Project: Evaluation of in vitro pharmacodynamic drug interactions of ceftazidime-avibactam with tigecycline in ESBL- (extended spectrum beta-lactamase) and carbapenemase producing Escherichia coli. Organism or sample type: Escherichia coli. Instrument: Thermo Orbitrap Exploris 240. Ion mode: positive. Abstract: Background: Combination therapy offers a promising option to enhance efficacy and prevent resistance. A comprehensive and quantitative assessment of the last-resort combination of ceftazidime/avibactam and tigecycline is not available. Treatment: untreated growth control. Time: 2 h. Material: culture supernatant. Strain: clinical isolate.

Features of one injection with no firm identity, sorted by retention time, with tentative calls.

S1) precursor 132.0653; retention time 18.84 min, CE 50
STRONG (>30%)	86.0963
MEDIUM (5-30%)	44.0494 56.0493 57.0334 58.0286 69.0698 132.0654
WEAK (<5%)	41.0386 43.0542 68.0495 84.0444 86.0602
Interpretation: Ion formula C5H10NO3+; adduct and structure open. Some main peaks are unassigned, so the spectrum may be mixed. The spectrum may be mixed.

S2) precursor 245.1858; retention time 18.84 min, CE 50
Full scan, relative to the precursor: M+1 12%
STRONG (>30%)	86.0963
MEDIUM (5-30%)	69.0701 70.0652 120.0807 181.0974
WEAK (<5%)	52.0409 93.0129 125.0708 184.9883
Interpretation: [M+H]+ of C12H24N2O3; a weak lead is H-Leu-Ile-OH, CCC(C)C(NC(=O)C(N)CC(C)C)C(=O)O or something close to it. Likely class: Carboxylic acids and derivatives. Estimated probability 0.57.
Peak formulas, by exact mass: 69.0701 C5H9+; 70.0652 C4H8N+; 86.0963 C5H12N+; 120.0807 C8H10N+; 125.0708 C6H9N2O+

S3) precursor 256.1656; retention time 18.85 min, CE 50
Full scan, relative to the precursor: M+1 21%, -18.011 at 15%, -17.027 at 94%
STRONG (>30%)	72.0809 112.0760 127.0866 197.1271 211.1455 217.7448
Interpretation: Ion formula C12H22N3O3+; adduct and structure open. This scan alone may not settle the call. Estimated probability 0.97.
Peak formulas, by exact mass: 72.0809 C4H10N+; 112.0760 C6H10NO+; 127.0866 C6H11N2O+

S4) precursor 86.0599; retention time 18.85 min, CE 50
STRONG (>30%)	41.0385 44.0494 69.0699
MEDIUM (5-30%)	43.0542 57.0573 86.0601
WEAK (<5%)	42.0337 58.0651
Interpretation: Ion C4H8NO+, likely [M+H]+ of C4H7NO; structure open. Estimated probability 0.90. The spectrum may be mixed.
Peak formulas, by exact mass: 41.0385 C3H5+ loss of CH3NO; 42.0337 C2H4N+ loss of C2H4O; 43.0542 C3H7+ loss of HNCO; 44.0494 C2H6N+ loss of C2H2O; 86.0601 precursor
Chance of each structure for C4H7NO [M+H]+: pyrrolidin-3-one, O=C1CCNC1 (0.10); 2-methylazetidin-3-one, CC1NCC1=O (0.03); something else (0.87)

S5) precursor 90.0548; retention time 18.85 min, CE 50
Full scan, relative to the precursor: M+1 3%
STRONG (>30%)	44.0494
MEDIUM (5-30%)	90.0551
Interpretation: Ion C3H8NO2+, likely [M+H]+ of C3H7NO2; structure open. Estimated probability 0.83.
Peak formulas, by exact mass: 44.0494 C2H6N+ loss of CH2O2; 90.0551 precursor
Chance of each structure for C3H7NO2 [M+H]+: Sarcosine, CNCC(=O)O (0.37); something else (0.63)

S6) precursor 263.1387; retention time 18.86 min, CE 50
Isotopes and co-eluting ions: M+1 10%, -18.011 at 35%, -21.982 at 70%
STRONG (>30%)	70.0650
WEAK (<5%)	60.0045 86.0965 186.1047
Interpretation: Tentative composition C14H19N2O3+. Estimated probability 0.51.
Peak formulas, by exact mass: 70.0650 C4H8N+; 86.0965 C5H12N+
Chance of each structure for C14H18N2O3 [M+H]+: Prolylyphenylalanine, O=C(O)C(Cc1ccccc1)NC(=O)C1CCCN1 (0.28); something else (0.72)

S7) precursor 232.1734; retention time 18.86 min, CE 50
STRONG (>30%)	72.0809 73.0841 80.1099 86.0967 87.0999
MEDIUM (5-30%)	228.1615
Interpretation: Ion formula C11H23N2O3+; adduct and structure open. What was isolated is the M+1 isotope of that ion.

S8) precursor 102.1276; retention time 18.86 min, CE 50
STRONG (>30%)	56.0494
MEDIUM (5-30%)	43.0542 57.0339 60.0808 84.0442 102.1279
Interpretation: Ion formula C6H16N+; adduct and structure open. The spectrum may be mixed.

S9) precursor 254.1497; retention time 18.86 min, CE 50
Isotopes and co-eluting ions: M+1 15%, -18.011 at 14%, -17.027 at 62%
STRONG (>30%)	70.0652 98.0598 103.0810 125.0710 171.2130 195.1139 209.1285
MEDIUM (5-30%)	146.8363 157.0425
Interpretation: Tentative composition C12H20N3O3+. Estimated probability 0.70.
Peak formulas, by exact mass: 70.0652 C4H8N+; 98.0598 C5H8NO+; 125.0710 C6H9N2O+; 209.1285 C11H17N2O2+ loss of CH3NO

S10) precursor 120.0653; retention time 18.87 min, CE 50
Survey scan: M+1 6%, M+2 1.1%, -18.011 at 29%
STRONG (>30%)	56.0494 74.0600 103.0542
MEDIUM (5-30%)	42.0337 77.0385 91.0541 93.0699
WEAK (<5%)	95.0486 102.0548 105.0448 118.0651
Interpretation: Ion formula C4H10NO3+; adduct and structure open.

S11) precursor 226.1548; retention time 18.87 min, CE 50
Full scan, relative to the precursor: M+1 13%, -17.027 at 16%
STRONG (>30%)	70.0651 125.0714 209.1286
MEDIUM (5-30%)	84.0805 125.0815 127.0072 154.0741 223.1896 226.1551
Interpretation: Ion C11H20N3O2+, likely [M+H]+ of C11H19N3O2; structure open. Likely class: Carboxylic acids and derivatives. Estimated probability 0.81.
Peak formulas, by exact mass: 70.0651 C4H8N+; 84.0805 C5H10N+; 125.0714 C6H9N2O+; 154.0741 C7H10N2O2+•; 209.1286 C11H17N2O2+ loss of NH3; 226.1551 precursor
Chance of each structure for C11H19N3O2 [M+H]+: NCCCCC1NC(=O)C2CCCN2C1=O (0.30); something else (0.70)

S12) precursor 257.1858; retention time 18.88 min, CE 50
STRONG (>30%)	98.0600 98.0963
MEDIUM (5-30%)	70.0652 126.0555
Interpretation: Tentative composition C13H25N2O3+. Estimated probability 0.83. The spectrum may be mixed.
Peak formulas, by exact mass: 70.0652 C4H8N+; 98.0600 C5H8NO+; 98.0963 C6H12N+; 126.0555 C6H8NO2+

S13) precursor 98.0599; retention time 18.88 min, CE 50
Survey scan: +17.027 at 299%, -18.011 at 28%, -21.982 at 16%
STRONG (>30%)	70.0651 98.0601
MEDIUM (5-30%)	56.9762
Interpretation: Tentatively Proline, O=C(O)C1CCCN1 (C5H9NO2, [M+H-H2O]+). This scan alone may not settle the call. Estimated probability 0.53.
Peak formulas, by exact mass: 70.0651 C4H8N+ loss of CO; 98.0601 precursor
Chance of each structure for C5H9NO2 [M+H-H2O]+: Proline, O=C(O)C1CCCN1 (0.53); something else (0.47)

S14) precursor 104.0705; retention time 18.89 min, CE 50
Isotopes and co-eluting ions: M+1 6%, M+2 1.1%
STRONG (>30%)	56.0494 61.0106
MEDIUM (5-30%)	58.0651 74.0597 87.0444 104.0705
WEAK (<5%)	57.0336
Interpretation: Ion C4H10NO2+, likely [M+H]+ of C4H9NO2; structure open. Estimated probability 0.86.
Peak formulas, by exact mass: 56.0494 C3H6N+ loss of CH4O2; 57.0336 C3H5O+ loss of CH5NO; 58.0651 C3H8N+ loss of CH2O2; 74.0597 C3H8NO+ loss of CH2O; 87.0444 C4H7O2+ loss of NH3; 104.0705 precursor
Chance of each structure for C4H9NO2 [M+H]+: (3-aminooxetan-3-yl)methanol, NC1(CO)COC1 (0.11); something else (0.89)

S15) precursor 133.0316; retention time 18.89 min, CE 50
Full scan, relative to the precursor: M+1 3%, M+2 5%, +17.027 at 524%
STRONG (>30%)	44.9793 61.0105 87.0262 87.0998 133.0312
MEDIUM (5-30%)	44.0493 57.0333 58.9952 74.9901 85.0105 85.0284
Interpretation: Ion C5H9O2S+, likely [M+H]+ of C5H8O2S; structure open. Estimated probability 0.73.
Peak formulas, by exact mass: 44.9793 CHS+ loss of C4H8O2; 57.0333 C3H5O+ loss of C2H4OS; 58.9952 C2H3S+ loss of C3H6O2; 61.0105 C2H5S+ loss of C3H4O2; 74.9901 C2H3OS+ loss of C3H6O; 85.0105 C4H5S+ loss of CH4O2; 85.0284 C4H5O2+ loss of CH4S; 87.0262 C4H7S+ loss of CH2O2; 133.0312 precursor
Chance of each structure for C5H8O2S [M+H]+: 3-methylsulfanyloxolan-2-one, CSC1CCOC1=O (0.19); something else (0.81)

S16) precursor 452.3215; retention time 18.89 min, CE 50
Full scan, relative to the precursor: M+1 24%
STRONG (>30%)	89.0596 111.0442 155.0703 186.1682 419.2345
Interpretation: [M+NH4]+ of C22H42O8; a weak lead is Bis[2-(2-butoxyethoxy)ethyl] hexandioate, CCCCOCCOCCOC(=O)CCCCC(=O)OCCOCCOCCCC or something close to it. Estimated probability 0.64.
Peak formulas, by exact mass: 89.0596 C4H9O2+; 111.0442 C6H7O2+; 155.0703 C8H11O3+
Chance of each structure for C22H42O8 [M+NH4]+: CCCCCCCCCCCC(=O)OCC(O)C1OCC(OCCO)C1OCCO (0.30); Bis[2-(2-butoxyethoxy)ethyl] hexandioate, CCCCOCCOCCOC(=O)CCCCC(=O)OCCOCCOCCCC (0.11); something else (0.59)
